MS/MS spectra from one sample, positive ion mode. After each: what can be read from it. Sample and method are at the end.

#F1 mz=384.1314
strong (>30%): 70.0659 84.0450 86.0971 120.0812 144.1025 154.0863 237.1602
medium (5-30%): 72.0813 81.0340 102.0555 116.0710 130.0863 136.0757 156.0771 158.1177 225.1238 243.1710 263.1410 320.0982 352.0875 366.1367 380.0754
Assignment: Fragments with one fitting formula: 156.0771 C6H10N3O2+, 144.1025 C7H14NO2+, 120.0812 C8H10N+, 116.0710 C5H10NO2+, 102.0555 C4H8NO2+, 86.0971 C5H12N+, 84.0450 C4H6NO+, 81.0340 C5H5O+, 72.0813 C4H10N+, 70.0659 C4H8N+. No formula scored well. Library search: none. RT 8.5 min.

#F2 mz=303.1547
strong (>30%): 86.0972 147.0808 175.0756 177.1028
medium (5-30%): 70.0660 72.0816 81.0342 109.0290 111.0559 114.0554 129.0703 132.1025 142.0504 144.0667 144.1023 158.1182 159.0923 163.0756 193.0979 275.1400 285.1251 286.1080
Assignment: Formula candidates: C13H23N2O6+ (87% of fragment height). The first would be C13H22N2O6 as [M+H]+. Assuming C13H23N2O6+: assigned ions: 193.0979 C10H13N2O2+, 177.1028 C10H13N2O+, 175.0756 C11H11O2+, 163.0756 C10H11O2+, 159.0923 C10H11N2+, 158.1182 C8H16NO2+, 147.0808 C10H11O+, 144.1023 C7H14NO2+, 144.0667 C6H10NO3+, 142.0504 C6H8NO3+, 132.1025 C6H14NO2+, 129.0703 C10H9+, 114.0554 C5H8NO2+, 111.0559 C5H7N2O+, 109.0290 C6H5O2+, 86.0972 C5H12N+, 81.0342 C5H5O+, 72.0816 C4H10N+, 70.0660 C4H8N+. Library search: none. RT 8.4 min.

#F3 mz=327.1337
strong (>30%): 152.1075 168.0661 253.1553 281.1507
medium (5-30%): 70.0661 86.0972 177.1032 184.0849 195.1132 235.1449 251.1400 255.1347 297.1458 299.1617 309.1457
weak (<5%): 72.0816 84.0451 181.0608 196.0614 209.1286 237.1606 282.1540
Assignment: Tentative composition C18H19N2O4+. Another ion of the same compound would help confirm this. RT 8.6 min.

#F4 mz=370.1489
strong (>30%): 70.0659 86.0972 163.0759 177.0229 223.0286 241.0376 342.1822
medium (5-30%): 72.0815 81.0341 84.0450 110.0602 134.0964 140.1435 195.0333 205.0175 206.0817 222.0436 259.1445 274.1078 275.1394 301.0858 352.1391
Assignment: Losses from the precursor: H2O to 352.1391. Fragments with one fitting formula: 140.1435 C9H18N+, 110.0602 C6H8NO+, 86.0972 C5H12N+, 84.0450 C4H6NO+, 81.0341 C5H5O+, 72.0815 C4H10N+, 70.0659 C4H8N+. No formula scored well. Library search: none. RT 8.7 min.

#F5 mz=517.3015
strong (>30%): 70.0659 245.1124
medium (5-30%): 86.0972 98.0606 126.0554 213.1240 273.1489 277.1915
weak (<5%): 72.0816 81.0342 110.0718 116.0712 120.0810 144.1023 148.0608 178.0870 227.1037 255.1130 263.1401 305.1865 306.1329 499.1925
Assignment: Fragments with one fitting formula: 126.0554 C6H8NO2+, 98.0606 C5H8NO+, 86.0972 C5H12N+, 70.0659 C4H8N+. No formula scored well. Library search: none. RT 8.5 min.

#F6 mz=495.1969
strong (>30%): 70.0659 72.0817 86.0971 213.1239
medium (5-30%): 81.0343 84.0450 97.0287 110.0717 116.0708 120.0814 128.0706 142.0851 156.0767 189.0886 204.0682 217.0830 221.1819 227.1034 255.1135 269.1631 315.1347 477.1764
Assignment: Losses from the precursor: C6H12O6 to 315.1347. Fragments with one fitting formula: 120.0814 C8H10N+, 116.0708 C5H10NO2+, 110.0717 C5H8N3+, 97.0287 C5H5O2+, 86.0971 C5H12N+, 84.0450 C4H6NO+, 81.0343 C5H5O+, 70.0659 C4H8N+. No formula scored well. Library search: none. RT 8.5 min.

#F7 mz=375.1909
strong (>30%): 70.0659 [C4H8N+] 116.0712 [C5H10NO2+] 181.0446 199.0552 227.0500 230.1397 [C11H20NO4+] 255.1133 [C15H15N2O2+] 301.1025
medium (5-30%): 86.0972 [C5H12N+] 117.0748 120.0815 [C8H10N+] 121.0654 [C8H9O+] 142.0865 [C7H12NO2+] 177.0551 [C10H9O3+] 199.1445 [C10H19N2O2+] 216.1238 [C10H18NO4+] 229.1557 [C11H21N2O3+] 232.1170 329.0966 329.1888 334.0876 375.1938 [C20H27N2O5+ precursor]
Assignment: C20H27N2O5+; most likely C20H26N2O5 as [M+H]+. No structure assigned. RT 8.7 min.

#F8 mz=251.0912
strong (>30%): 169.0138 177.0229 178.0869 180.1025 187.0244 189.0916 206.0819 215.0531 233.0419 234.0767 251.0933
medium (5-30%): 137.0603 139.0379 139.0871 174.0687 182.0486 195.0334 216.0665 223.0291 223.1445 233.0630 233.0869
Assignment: Fragments with one fitting formula: 139.0871 C7H11N2O+, 137.0603 C8H9O2+. No formula scored well. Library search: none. RT 8.7 min.

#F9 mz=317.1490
strong (>30%): 84.0815 [C5H10N+] 86.0972 [C5H12N+] 95.0134 [C5H3O2+] 130.0868 [C6H12NO2+] 144.1025 [C7H14NO2+] 188.1075 [C12H14NO+] 299.1760 317.1505 [C17H21N2O4+ precursor]
medium (5-30%): 70.0659 [C4H8N+] 84.0453 [C4H6NO+] 96.0167 109.0291 [C6H5O2+] 158.1180 [C8H16NO2+] 176.0706 [C10H10NO2+] 187.0394 [C11H7O3+] 188.0426 191.0693 221.0641 254.1558 281.1648 299.1023 300.1583
Assignment: Tentative composition C17H21N2O4+. This scan alone may not settle the call. RT 8.5 min.

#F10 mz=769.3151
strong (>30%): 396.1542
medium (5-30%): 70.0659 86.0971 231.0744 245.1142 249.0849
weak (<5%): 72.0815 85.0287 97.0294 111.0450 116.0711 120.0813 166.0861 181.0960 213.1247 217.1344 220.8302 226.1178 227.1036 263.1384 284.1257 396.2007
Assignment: Fragments with one fitting formula: 86.0971 C5H12N+, 70.0659 C4H8N+. No formula scored well. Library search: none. RT 8.4 min.

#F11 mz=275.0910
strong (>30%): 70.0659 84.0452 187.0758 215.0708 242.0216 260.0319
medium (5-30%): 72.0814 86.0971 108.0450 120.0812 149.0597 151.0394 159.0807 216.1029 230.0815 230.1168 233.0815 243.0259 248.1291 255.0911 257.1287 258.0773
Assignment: Losses from the precursor: C2H4O2 to 215.0708. Fragments with one fitting formula: 159.0807 C11H11O+, 120.0812 C8H10N+, 108.0450 C6H6NO+, 86.0971 C5H12N+, 84.0452 C4H6NO+, 72.0814 C4H10N+, 70.0659 C4H8N+. No formula scored well. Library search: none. RT 8.6 min.

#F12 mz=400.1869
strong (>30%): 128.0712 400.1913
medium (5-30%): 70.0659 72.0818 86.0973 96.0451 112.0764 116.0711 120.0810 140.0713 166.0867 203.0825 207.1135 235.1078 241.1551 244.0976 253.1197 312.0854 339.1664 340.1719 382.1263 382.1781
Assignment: Formula candidates: C21H26N3O5+ (82% of fragment height). The first would be C21H25N3O5 as [M+H]+. Assuming C21H26N3O5+: peaks explained: 382.1781 C21H24N3O4+, 253.1197 C12H17N2O4+, 244.0976 C14H14NO3+, 241.1551 C12H21N2O3+, 207.1135 C11H15N2O2+, 203.0825 C11H11N2O2+, 166.0867 C9H12NO2+, 140.0713 C7H10NO2+, 128.0712 C6H10NO2+, 120.0810 C8H10N+, 116.0711 C5H10NO2+, 112.0764 C6H10NO+, 96.0451 C5H6NO+, 86.0973 C5H12N+, 72.0818 C4H10N+, 70.0659 C4H8N+. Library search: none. RT 8.4 min.

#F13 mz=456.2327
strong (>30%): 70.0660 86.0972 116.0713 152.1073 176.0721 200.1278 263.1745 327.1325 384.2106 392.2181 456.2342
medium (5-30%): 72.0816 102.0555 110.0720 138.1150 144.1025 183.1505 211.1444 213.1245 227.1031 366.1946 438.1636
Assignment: Losses from the precursor: CH2O2 + H2O to 392.2181. Fragments with one fitting formula: 152.1073 C9H14NO+, 144.1025 C7H14NO2+, 116.0713 C5H10NO2+, 110.0720 C5H8N3+, 102.0555 C4H8NO2+, 86.0972 C5H12N+, 72.0816 C4H10N+, 70.0660 C4H8N+. No formula scored well. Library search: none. RT 8.4 min.

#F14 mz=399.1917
strong (>30%): 224.1288 [C12H18NO3+] 339.1716 [C20H23N2O3+ (loss of C2H4O2)] 357.1818 [C20H25N2O4+ (loss of C2H2O)] 399.1927 [C22H27N2O5+ precursor]
medium (5-30%): 70.0660 [C4H8N+] 72.0816 [C4H10N+] 86.0971 [C5H12N+] 87.0558 [C3H7N2O+] 110.0712 116.0708 [C5H10NO2+] 128.0707 [C6H10NO2+] 147.0921 [C9H11N2+] 206.1178 [C12H16NO2+] 244.0967 312.1476 [C18H20N2O3+•] 338.1624 353.1519 [C20H21N2O4+ (loss of C2H6O)] 381.1917
weak (<5%): 81.0340 [C5H5O+] 183.1498 [C10H19N2O+] 186.0560 [C11H8NO2+] 254.1863
Assignment: Tentative composition C22H27N2O5+. RT 8.5 min.

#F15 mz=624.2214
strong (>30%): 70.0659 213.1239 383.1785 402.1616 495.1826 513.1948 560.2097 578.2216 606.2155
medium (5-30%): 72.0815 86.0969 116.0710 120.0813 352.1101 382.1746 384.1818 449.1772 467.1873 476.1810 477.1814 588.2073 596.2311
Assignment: Losses from the precursor: CH2O2 + H2O to 560.2097, C5H7NO3 to 495.1826. Fragments with one fitting formula: 120.0813 C8H10N+, 116.0710 C5H10NO2+, 86.0969 C5H12N+, 72.0815 C4H10N+, 70.0659 C4H8N+. Formula candidates: C28H38N3O11S+ (91% of fragment height). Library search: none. RT 8.6 min.

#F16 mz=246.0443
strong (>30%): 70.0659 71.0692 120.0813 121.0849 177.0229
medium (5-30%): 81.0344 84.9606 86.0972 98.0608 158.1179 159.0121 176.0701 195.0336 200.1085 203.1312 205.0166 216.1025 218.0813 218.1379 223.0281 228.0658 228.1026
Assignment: Fragments with one fitting formula: 120.0813 C8H10N+, 98.0608 C5H8NO+, 81.0344 C5H5O+, 70.0659 C4H8N+. No formula scored well. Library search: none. RT 8.7 min.

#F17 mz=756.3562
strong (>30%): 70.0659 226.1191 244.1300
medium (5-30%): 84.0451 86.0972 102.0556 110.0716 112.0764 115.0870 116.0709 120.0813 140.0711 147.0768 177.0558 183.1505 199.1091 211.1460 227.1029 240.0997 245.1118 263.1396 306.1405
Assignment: Fragments with one fitting formula: 147.0768 C5H11N2O3+, 140.0711 C7H10NO2+, 120.0813 C8H10N+, 116.0709 C5H10NO2+, 115.0870 C5H11N2O+, 112.0764 C6H10NO+, 110.0716 C5H8N3+, 102.0556 C4H8NO2+, 86.0972 C5H12N+, 84.0451 C4H6NO+, 70.0659 C4H8N+. No formula scored well. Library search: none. RT 8.4 min.

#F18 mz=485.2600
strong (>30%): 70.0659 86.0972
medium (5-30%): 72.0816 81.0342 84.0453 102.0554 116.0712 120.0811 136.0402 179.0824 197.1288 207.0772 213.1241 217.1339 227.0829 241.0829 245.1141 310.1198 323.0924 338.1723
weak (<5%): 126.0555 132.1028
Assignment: Fragments with one fitting formula: 120.0811 C8H10N+, 116.0712 C5H10NO2+, 102.0554 C4H8NO2+, 86.0972 C5H12N+, 84.0453 C4H6NO+, 81.0342 C5H5O+, 72.0816 C4H10N+, 70.0659 C4H8N+. Formula candidates: C22H37N4O8+ (90% of fragment height). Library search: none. RT 8.7 min.

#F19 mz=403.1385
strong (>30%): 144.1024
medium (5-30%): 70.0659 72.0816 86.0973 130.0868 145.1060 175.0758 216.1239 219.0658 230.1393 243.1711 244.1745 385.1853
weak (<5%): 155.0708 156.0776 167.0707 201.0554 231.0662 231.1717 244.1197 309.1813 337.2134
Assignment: Fragments with one fitting formula: 144.1024 C7H14NO2+, 130.0868 C6H12NO2+, 86.0973 C5H12N+, 72.0816 C4H10N+, 70.0659 C4H8N+. No formula scored well. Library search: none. RT 8.5 min.

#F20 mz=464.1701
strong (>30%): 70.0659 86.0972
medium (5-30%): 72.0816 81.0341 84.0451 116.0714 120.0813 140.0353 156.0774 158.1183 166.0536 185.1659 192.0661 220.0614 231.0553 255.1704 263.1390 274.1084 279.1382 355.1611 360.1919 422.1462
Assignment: Fragments with one fitting formula: 158.1183 C8H16NO2+, 156.0774 C6H10N3O2+, 140.0353 C6H6NO3+, 120.0813 C8H10N+, 116.0714 C5H10NO2+, 86.0972 C5H12N+, 84.0451 C4H6NO+, 81.0341 C5H5O+, 72.0816 C4H10N+, 70.0659 C4H8N+. No formula scored well. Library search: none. RT 8.5 min.

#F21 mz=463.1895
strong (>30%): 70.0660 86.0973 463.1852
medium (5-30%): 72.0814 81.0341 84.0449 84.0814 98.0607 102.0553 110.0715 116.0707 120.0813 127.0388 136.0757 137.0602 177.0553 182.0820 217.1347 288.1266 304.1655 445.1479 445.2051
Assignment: Formula candidates: C26H28ClN4O2+ (88% of fragment height). The first would be C26H27ClN4O2 as [M+H]+. Assuming C26H28ClN4O2+: fragments: 288.1266 C16H19ClN3+, 217.1347 C13H17N2O+, 177.0553 C5H10ClN4O+, 136.0757 C8H10NO+, 120.0813 C8H10N+, 116.0707 C5H10NO2+, 110.0715 C5H8N3+, 102.0553 C4H8NO2+, 98.0607 C5H8NO+, 86.0973 C5H12N+, 84.0814 C5H10N+, 84.0449 C4H6NO+, 81.0341 C5H5O+, 72.0814 C4H10N+, 70.0660 C4H8N+. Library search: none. RT 8.5 min.

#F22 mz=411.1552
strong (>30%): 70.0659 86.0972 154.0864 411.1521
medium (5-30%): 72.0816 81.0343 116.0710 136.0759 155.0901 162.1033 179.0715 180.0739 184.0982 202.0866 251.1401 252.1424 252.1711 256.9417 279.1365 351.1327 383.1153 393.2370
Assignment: Fragments with one fitting formula: 162.1033 C9H12N3+, 136.0759 C8H10NO+, 116.0710 C5H10NO2+, 86.0972 C5H12N+, 81.0343 C5H5O+, 72.0816 C4H10N+, 70.0659 C4H8N+. No formula scored well. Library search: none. RT 8.6 min.

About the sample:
Source given for the study: cereal vinegar sediment (food)
Mass spectrometer: Q Exactive HF-X
Study design: Untargeted LC-MS/MS profiling of the metabolite composition of cereal vinegar sediment, a precipitate from traditional grain vinegar. Runs are replicate extracts of the same sediment in positive mode; the hepatoprotective mouse study is not part of these runs.
Run details: material: cereal vinegar sediment; method: positive mode, HSS T3, Q Exactive HF-X; extract: 80% methanol
Data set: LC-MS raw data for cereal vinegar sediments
